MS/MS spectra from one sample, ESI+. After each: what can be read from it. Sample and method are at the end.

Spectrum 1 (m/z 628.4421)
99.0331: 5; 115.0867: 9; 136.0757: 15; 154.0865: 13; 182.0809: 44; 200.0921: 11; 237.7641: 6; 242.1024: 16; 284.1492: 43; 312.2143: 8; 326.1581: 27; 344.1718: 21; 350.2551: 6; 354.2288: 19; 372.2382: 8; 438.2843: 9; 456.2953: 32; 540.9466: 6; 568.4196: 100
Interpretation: Neutral losses: C2H4O2 to 568.4196. Formula candidates: C34H62NO9+ (score 0.65, explains 84%). Assuming C34H62NO9+: fragment formulas: 568.4196 C32H58NO7+, 456.2953 C24H42NO7+, 438.2843 C24H40NO6+, 372.2382 C19H34NO6+, 354.2288 C19H32NO5+, 350.2551 C17H36NO6+, 344.1718 C16H26NO7+, 326.1581 C16H24NO6+, 284.1492 C14H22NO5+, 242.1024 C11H16NO5+, 200.0921 C9H14NO4+, 182.0809 C9H12NO3+, 154.0865 C8H12NO2+. Retention time: 8.3 min.

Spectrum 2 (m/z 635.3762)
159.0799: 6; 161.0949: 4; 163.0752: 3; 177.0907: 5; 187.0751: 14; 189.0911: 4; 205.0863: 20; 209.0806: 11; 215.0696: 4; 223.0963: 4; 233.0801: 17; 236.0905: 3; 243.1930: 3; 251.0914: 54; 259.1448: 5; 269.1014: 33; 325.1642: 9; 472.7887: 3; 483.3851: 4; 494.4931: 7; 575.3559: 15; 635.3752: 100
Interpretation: Neutral losses: C2H4O2 to 575.3559. Formula candidates: C33H56NaO10+ (score 0.12, explains 86%). Retention time: 8.4 min.

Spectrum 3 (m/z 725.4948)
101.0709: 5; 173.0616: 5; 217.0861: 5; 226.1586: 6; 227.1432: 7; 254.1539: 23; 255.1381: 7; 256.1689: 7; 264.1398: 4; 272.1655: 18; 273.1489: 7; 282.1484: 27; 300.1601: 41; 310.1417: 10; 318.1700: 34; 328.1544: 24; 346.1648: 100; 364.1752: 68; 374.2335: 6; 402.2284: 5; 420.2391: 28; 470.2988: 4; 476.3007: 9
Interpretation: Formula candidates: C39H69N2O10+ (score 0.12, explains 95%). Retention time: 8.8 min.

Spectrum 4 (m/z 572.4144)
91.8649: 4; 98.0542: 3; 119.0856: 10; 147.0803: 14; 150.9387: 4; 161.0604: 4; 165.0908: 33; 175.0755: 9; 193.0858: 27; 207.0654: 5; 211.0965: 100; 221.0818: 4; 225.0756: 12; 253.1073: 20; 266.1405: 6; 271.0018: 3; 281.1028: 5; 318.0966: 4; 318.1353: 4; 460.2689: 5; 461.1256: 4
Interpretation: By mass alone: 119.0856 C9H11+. Formula candidates: C31H58NO8+ (score 0.35, explains 74%). Retention time: 9.2 min.

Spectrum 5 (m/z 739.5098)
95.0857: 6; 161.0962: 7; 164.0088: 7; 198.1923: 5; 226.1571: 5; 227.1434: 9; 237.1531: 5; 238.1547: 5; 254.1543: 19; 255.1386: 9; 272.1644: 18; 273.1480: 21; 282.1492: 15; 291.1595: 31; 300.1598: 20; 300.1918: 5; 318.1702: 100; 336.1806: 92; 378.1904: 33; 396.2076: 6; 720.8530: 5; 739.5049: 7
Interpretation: By mass alone: 95.0857 C7H11+. Formula candidates: C40H71N2O10+ (score 0.12, explains 86%). Retention time: 9.2 min.

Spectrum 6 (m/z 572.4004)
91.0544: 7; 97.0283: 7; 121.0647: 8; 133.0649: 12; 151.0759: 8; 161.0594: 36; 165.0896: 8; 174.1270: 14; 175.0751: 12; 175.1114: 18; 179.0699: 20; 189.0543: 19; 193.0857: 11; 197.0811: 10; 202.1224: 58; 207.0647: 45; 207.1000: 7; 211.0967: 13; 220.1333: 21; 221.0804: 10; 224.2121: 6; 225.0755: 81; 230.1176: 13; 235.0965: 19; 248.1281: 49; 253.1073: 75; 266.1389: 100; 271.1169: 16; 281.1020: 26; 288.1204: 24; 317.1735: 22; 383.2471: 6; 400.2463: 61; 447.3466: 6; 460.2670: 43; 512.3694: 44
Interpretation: By mass alone: 174.1270 C12H16N+, 91.0544 C7H7+. Retention time: 9.2 min.

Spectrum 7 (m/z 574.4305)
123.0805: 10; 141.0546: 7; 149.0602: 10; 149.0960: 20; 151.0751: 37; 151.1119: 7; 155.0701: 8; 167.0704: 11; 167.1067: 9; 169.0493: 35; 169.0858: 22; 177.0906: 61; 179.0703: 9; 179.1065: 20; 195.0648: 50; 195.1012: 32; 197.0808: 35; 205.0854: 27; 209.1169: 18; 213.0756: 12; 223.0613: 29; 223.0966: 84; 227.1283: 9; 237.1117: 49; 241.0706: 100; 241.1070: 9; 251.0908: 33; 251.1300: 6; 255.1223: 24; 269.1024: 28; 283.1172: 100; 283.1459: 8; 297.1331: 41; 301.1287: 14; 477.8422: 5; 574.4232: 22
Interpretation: C31H60NO8+; most likely C31H56O8 as [M+NH4]+. No structure assigned. (p = 0.73). Retention time: 9.3 min.
Peak assignments: 301.1287 C14H21O7+; 297.1331 C15H21O6+; 283.1172 C14H19O6+; 269.1024 C13H17O6+; 255.1223 C13H19O5+; 251.0908 C13H15O5+; 241.1070 C12H17O5+; 241.0706 C11H13O6+; 237.1117 C13H17O4+; 227.1283 C12H19O4+; 223.0966 C12H15O4+; 223.0613 C11H11O5+; 213.0756 C10H13O5+; 209.1169 C12H17O3+; 205.0854 C12H13O3+; 197.0808 C10H13O4+; 195.1012 C11H15O3+; 195.0648 C10H11O4+; 179.1065 C11H15O2+; 179.0703 C10H11O3+; 177.0906 C11H13O2+; 169.0858 C9H13O3+; 169.0493 C8H9O4+; 167.1067 C10H15O2+; 167.0704 C9H11O3+; 155.0701 C8H11O3+; 151.1119 C10H15O+; 151.0751 C9H11O2+; 149.0960 C10H13O+; 149.0602 C9H9O2+; 141.0546 C7H9O3+; 123.0805 C8H11O+

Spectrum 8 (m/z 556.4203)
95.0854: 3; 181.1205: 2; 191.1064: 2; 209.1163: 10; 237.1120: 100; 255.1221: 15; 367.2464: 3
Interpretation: C31H58NO7+; most likely C31H54O7 as [M+NH4]+. No structure assigned. (p = 0.72). Retention time: 9.4 min.
Peak assignments: 255.1221 C13H19O5+; 237.1120 C13H17O4+; 209.1163 C12H17O3+

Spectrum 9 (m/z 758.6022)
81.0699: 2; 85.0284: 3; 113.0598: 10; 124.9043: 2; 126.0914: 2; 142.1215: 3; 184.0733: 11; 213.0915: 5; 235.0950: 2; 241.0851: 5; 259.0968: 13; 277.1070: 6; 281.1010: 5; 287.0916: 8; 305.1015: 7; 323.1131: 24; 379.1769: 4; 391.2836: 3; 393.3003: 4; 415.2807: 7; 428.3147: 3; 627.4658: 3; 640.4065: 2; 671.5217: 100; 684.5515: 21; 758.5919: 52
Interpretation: By mass alone: 113.0598 C6H9O2+. Formula candidates: C43H85NO7P+ (score 0.29, explains 97%). Retention time: 9.4 min.

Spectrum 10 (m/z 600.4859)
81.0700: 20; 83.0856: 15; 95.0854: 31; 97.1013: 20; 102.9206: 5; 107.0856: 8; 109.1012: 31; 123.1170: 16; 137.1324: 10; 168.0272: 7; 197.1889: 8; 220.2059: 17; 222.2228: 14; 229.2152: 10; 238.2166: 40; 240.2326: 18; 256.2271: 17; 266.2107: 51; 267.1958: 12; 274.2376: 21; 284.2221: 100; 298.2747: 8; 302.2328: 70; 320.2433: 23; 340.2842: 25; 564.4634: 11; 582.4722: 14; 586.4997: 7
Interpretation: Ion formula probably C34H66NO7+. (p = 0.59). Retention time: 9.4 min.
Peak assignments: 582.4722 C34H64NO6+; 564.4634 C34H62NO5+; 340.2842 C20H38NO3+; 320.2433 C16H34NO5+; 302.2328 C16H32NO4+; 298.2747 C18H36NO2+; 284.2221 C16H30NO3+; 274.2376 C15H32NO3+; 267.1958 C16H27O3+; 266.2107 C16H28NO2+; 256.2271 C15H30NO2+; 240.2326 C15H30NO+; 238.2166 C15H28NO+; 229.2152 C14H29O2+; 222.2228 C15H28N+; 220.2059 C15H26N+; 197.1889 C13H25O+; 137.1324 C10H17+; 123.1170 C9H15+; 109.1012 C8H13+; 107.0856 C8H11+; 97.1013 C7H13+; 95.0854 C7H11+; 83.0856 C6H11+; 81.0700 C6H9+

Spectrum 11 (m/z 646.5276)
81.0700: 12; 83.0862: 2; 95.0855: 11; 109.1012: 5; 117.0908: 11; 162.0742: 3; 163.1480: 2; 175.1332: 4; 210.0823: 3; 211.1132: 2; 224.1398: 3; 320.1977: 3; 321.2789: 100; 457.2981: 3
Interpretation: By mass alone: 95.0855 C7H11+, 81.0700 C6H9+. Retention time: 9.5 min.

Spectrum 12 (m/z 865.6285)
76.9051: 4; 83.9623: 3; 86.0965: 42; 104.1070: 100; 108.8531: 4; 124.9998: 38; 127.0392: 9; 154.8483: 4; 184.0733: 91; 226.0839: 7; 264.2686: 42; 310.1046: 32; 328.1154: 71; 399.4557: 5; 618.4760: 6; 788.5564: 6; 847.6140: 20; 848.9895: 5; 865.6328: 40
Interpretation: Ion formula probably C45H90N2O11P+. (p = 0.51). Retention time: 9.5 min.
Peak assignments: 865.6328 C45H90N2O11P+ (precursor); 847.6140 C45H88N2O10P+; 328.1154 C11H23NO8P+; 310.1046 C11H21NO7P+; 264.2686 C18H34N+; 226.0839 C7H17NO5P+; 184.0733 C5H15NO4P+; 127.0392 C6H7O3+; 124.9998 C2H6O4P+; 104.1070 C5H14NO+; 86.0965 C5H12N+

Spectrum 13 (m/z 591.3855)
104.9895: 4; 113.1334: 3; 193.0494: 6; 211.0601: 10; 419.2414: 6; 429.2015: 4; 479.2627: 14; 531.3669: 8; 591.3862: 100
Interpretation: C32H56NaO8+; most likely C32H56O8 as [M+Na]+. No structure assigned. (p = 0.87). Retention time: 9.7 min.
Peak assignments: 591.3862 C32H56NaO8+ (precursor); 479.2627 C24H40NaO8+; 419.2414 C22H36NaO6+; 211.0601 C10H11O5+; 193.0494 C10H9O4+; 113.1334 C8H17+

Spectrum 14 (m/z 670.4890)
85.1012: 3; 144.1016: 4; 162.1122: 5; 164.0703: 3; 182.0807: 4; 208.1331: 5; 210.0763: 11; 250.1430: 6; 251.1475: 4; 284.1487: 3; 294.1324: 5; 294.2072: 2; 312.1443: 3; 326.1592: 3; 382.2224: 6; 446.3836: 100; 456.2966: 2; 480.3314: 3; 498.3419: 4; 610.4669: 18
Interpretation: Ion formula probably C37H68NO9+. (p = 0.59). Retention time: 9.8 min.
Peak assignments: 610.4669 C35H64NO7+; 446.3836 C25H52NO5+; 382.2224 C20H32NO6+; 294.1324 C15H20NO5+; 251.1475 C11H23O6+; 250.1430 C14H20NO3+; 210.0763 C10H12NO4+; 208.1331 C12H18NO2+; 162.1122 C7H16NO3+; 144.1016 C7H14NO2+

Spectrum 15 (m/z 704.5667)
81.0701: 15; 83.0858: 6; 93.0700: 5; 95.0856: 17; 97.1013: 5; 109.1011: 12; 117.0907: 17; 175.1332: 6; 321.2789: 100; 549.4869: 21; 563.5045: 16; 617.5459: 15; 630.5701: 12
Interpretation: By mass alone: 109.1011 C8H13+, 97.1013 C7H13+, 95.0856 C7H11+, 83.0858 C6H11+, 81.0701 C6H9+. Retention time: 9.8 min.

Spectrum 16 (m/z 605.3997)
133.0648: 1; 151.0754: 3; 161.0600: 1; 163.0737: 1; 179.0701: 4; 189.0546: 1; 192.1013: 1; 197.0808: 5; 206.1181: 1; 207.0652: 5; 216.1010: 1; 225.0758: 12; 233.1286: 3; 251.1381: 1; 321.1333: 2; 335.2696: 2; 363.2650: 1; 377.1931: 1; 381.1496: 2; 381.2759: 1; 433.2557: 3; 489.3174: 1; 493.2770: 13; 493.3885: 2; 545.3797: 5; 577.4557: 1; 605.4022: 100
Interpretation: C33H58NaO8+; most likely C33H58O8 as [M+Na]+. No structure assigned. (p = 0.76). Retention time: 9.8 min.
Peak assignments: 605.4022 C33H58NaO8+ (precursor); 545.3797 C31H54NaO6+; 493.2770 C25H42NaO8+; 489.3174 C27H46NaO6+; 433.2557 C23H38NaO6+; 381.2759 C24H38NaO2+; 377.1931 C19H30NaO6+; 321.1333 C17H21O6+; 225.0758 C11H13O5+; 207.0652 C11H11O4+; 197.0808 C10H13O4+; 189.0546 C11H9O3+; 179.0701 C10H11O3+; 163.0737 C8H12NaO2+; 161.0600 C10H9O2+; 151.0754 C9H11O2+; 133.0648 C9H9O+

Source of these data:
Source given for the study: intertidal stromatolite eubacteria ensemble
MS platform: Q Exactive
Preparation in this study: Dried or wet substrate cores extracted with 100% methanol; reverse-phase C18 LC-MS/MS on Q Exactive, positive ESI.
Run details: method: C18 reverse phase, positive ESI, Q Exactive; setting: Middle of pool; material: stromatolite substrate core; extract: methanol (100%); core depth: 0-1cm; time: day 2
Title: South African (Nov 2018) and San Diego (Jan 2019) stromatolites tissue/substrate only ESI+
